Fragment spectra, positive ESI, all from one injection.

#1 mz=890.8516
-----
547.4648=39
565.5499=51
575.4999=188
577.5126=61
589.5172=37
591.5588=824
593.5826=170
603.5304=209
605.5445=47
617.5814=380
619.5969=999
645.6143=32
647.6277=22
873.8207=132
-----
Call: Best ion formula, uncertain: C57H112NO5+. This scan alone may not settle the call. RT 11.3 min.

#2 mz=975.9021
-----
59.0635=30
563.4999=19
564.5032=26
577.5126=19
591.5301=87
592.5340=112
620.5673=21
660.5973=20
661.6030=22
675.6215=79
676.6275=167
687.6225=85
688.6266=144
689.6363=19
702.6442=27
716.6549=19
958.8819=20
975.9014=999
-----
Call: Neutral losses: NH3 to 958.8819. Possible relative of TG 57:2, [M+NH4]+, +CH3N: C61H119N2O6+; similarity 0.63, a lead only. RT 11.3 min.

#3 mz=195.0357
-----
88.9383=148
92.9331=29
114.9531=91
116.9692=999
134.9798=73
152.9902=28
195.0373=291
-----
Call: Likely inorganic or metal-containing ion. RT 11.5 min.

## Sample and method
Species: Homo sapiens
Sample metadata: strain: HepG2; material: cultured liver cells; method: positive mode QTOF
Dataset: Metabolomics Workbench ST000665 - GNPS - Nonalcoholic fatty liver disease (NAFLD) Studies
MassIVE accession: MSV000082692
